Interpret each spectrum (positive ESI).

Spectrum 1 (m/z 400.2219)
86.097:100[C5H12N+] 70.065:87[C4H8N+] 72.081:75[C4H10N+] 188.070:69[C11H10NO2+] 84.081:58[C5H10N+] 115.087:53[C5H11N2O+] 355.093:46 147.044:45[C9H7O2+] 263.139:45 130.065:34[C9H8N+] 400.219:32[C20H31N3NaO4+ (precursor)] 116.071:29[C5H10NO2+] 146.060:27[C9H8NO+] 323.101:27 120.081:26[C8H10N+] 281.091:26 383.199:23 121.065:22[C8H9O+] 129.102:21[C6H13N2O+] 98.060:20[C5H8NO+] 149.060:20[C9H9O2+] 365.115:18
Annotation?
C20H31N3NaO4+; most likely C20H31N3O4 as [M+Na]+. No structure assigned. This scan alone may not settle the call. tR 2.5 min.

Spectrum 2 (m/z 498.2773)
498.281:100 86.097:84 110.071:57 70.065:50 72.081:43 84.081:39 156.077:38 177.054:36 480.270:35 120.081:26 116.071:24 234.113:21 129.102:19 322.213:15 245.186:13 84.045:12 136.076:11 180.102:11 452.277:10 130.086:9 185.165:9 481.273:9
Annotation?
Formula candidates: C24H40N3O8+ (100% of fragment height); C28H40N3O3S+ (97% of fragment height). By mass alone: 120.081 C8H10N+, 116.071 C5H10NO2+, 86.097 C5H12N+, 84.081 C5H10N+, 84.045 C4H6NO+, 72.081 C4H10N+, 70.065 C4H8N+. tR 2.5 min.

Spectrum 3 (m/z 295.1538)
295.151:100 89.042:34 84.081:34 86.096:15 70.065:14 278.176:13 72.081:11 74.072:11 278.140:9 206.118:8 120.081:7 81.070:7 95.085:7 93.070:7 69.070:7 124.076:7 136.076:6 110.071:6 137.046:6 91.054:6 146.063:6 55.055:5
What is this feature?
Formula candidates: C9H23N6O3S+ (85% of fragment height). By mass alone: 120.081 C8H10N+, 95.085 C7H11+, 93.070 C7H9+, 91.054 C7H7+, 86.096 C5H12N+, 84.081 C5H10N+, 81.070 C6H9+, 74.072 C2H8N3+, 72.081 C4H10N+, 70.065 C4H8N+, 69.070 C5H9+, 55.055 C4H7+. tR 2.5 min.

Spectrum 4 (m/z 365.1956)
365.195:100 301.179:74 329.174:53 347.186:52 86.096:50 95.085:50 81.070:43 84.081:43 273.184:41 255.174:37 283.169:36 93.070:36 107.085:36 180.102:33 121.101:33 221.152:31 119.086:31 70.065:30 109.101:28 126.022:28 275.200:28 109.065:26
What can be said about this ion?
Formula candidates: C21H25N4O2+ (100% of fragment height). Precursor loses H2O to 347.186, 2 H2O to 329.174, CH2O2 + H2O to 301.179. By mass alone: 119.086 C9H11+, 109.101 C8H13+, 107.085 C8H11+, 95.085 C7H11+, 93.070 C7H9+, 86.096 C5H12N+, 84.081 C5H10N+, 81.070 C6H9+, 70.065 C4H8N+. tR 2.6 min.

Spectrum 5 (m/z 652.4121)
89.060:100[C4H9O2+] 133.086:61 177.112:16[C8H17O4+] 87.044:15[C4H7O2+] 86.096:5 131.070:4[C6H11O3+] 90.063:3 447.346:3 70.065:3 134.089:3 73.065:3 72.081:2 84.081:2 221.139:2 329.147:2 117.091:2 175.097:2 107.070:2 180.101:1 182.081:1 116.071:1 136.076:1
What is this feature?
Best ion formula, uncertain: C28H62NO15+. tR 2.6 min.

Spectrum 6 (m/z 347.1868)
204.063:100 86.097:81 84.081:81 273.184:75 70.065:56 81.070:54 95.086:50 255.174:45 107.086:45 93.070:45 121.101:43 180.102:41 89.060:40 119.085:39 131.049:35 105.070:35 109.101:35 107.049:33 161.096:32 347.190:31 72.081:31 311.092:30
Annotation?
By mass alone: 119.085 C9H11+, 109.101 C8H13+, 107.086 C8H11+, 105.070 C8H9+, 95.086 C7H11+, 93.070 C7H9+, 89.060 C4H9O2+, 86.097 C5H12N+, 84.081 C5H10N+, 81.070 C6H9+, 72.081 C4H10N+, 70.065 C4H8N+. tR 2.6 min.

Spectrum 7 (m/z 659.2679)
615.279:100[C32H40N4NaO7+ (loss of CO2)] 335.136:98 163.060:77 329.147:44 616.283:40 474.200:31 86.096:29[C5H12N+] 336.140:21 70.065:18[C4H8N+] 475.205:18 309.120:12 333.120:12 72.081:11[C4H10N+] 188.068:11 162.053:10[C7H9NNaO2+] 334.127:10 84.081:9[C5H10N+] 291.146:9 136.075:8[C8H10NO+] 164.070:7[C9H10NO2+] 330.149:7 120.081:6[C8H10N+]
Best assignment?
Best ion formula, uncertain: C33H40N4NaO9+. tR 2.6 min.

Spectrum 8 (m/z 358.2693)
86.096:100[C5H12N+] 199.180:39[C11H23N2O+] 227.175:17[C12H23N2O2+] 245.186:9[C12H25N2O3+] 87.100:5 200.184:5 316.125:3 204.063:3 228.179:3 132.102:2 69.070:2 89.060:2 84.081:2 329.115:2 199.144:1 246.090:1 313.153:1 246.189:1 70.065:1 137.060:1 86.060:1 126.091:1
Annotation?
C18H36N3O4+; most likely C18H35N3O4 as [M+H]+. No structure assigned. tR 2.6 min.
Ranked candidates for C18H35N3O4 [M+H]+: Leu-leu-leu, CC(C)CC(N)C(=O)NC(CC(C)C)C(=O)NC(CC(C)C)C(=O)O 0.15; Ile-Ile-Ile, CCC(C)C(N)C(=O)NC(C(=O)NC(C(=O)O)C(C)CC)C(C)CC 0.04; other 0.81

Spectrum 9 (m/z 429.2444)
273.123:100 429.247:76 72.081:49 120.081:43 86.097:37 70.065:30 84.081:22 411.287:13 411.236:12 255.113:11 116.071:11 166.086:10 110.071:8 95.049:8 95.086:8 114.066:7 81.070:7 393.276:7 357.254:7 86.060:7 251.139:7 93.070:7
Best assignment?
Precursor loses H2O to 411.236. By mass alone: 120.081 C8H10N+, 116.071 C5H10NO2+, 95.086 C7H11+, 93.070 C7H9+, 86.097 C5H12N+, 86.060 C4H8NO+, 84.081 C5H10N+, 81.070 C6H9+, 72.081 C4H10N+, 70.065 C4H8N+. tR 2.6 min.

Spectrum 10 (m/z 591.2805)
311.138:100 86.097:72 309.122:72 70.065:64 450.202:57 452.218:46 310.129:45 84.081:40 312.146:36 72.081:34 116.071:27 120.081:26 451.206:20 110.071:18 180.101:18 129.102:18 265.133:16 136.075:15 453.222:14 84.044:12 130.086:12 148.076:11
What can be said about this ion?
By mass alone: 120.081 C8H10N+, 116.071 C5H10NO2+, 86.097 C5H12N+, 84.081 C5H10N+, 84.044 C4H6NO+, 72.081 C4H10N+, 70.065 C4H8N+. tR 2.6 min.

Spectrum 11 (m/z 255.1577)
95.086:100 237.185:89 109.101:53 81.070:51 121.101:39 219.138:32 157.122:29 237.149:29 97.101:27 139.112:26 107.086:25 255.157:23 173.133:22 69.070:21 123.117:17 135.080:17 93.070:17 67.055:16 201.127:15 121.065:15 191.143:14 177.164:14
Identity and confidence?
Precursor loses 3 H2O to 201.127, C5H8O4 to 123.117. By mass alone: 123.117 C9H15+, 109.101 C8H13+, 107.086 C8H11+, 97.101 C7H13+, 95.086 C7H11+, 93.070 C7H9+, 81.070 C6H9+, 69.070 C5H9+, 67.055 C5H7+. tR 2.6 min.

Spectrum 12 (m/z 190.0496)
162.055:100[C9H8NO2+ (loss of CO)] 190.050:83[C10H8NO3+ (precursor)] 163.058:10 144.044:2 116.049:2 167.977:1
Best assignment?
[M+H]+ of C10H7NO3; best candidate, uncertain: Kynurenic acid, O=C(O)c1cc(=O)c2ccccc2[nH]1. tR 2.6 min.
Ranked candidates for C10H7NO3 [M+H]+: Kynurenic acid, O=C(O)c1cc(=O)c2ccccc2[nH]1 0.65; 8-hydroxy-2-quinolinecarboxylic acid, O=C(O)c1ccc2cccc(O)c2n1 0.05; other 0.30

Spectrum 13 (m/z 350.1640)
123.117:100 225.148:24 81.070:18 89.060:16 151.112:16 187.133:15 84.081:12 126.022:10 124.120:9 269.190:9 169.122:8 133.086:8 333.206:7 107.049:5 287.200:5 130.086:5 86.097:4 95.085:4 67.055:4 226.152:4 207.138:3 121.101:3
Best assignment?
By mass alone: 123.117 C9H15+, 89.060 C4H9O2+, 84.081 C5H10N+, 81.070 C6H9+. tR 2.6 min.

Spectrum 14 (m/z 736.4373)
89.060:100[C4H9O2+] 133.086:56 87.044:34[C4H7O2+] 359.158:27[C16H25NO8+•] 99.044:27[C5H7O2+] 86.097:19 155.070:16[C8H11O3+] 70.065:15 111.044:14[C6H7O2+] 69.034:14[C4H5O+] 177.112:13[C8H17O4+] 180.102:10[C10H14NO2+] 72.081:9 84.081:8 182.081:8[C9H12NO3+] 125.060:7[C7H9O2+] 131.070:6[C6H11O3+] 83.049:6[C5H7O+] 401.288:5[C22H41O6+] 116.071:5 129.102:5 204.064:5
Identity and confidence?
Best ion formula, uncertain: C32H66NO17+. tR 2.6 min.

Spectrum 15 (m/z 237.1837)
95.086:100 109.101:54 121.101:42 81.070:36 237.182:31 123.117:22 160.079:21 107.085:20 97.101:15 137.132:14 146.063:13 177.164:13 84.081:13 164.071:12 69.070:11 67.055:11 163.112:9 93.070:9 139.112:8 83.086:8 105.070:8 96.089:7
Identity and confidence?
Precursor loses C2H4O2 to 177.164. By mass alone: 137.132 C10H17+, 123.117 C9H15+, 109.101 C8H13+, 107.085 C8H11+, 105.070 C8H9+, 97.101 C7H13+, 95.086 C7H11+, 93.070 C7H9+, 83.086 C6H11+, 81.070 C6H9+, 69.070 C5H9+, 67.055 C5H7+. tR 2.6 min.

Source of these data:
Source: Mus musculus
MS platform: Q Exactive
Preparation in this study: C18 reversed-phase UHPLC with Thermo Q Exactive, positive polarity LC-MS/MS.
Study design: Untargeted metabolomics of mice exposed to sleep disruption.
Strain: C57BL/6N
Treatment: sleep disruption (group not specified)
Method: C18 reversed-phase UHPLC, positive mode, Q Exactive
Title: ONR MouseStudy
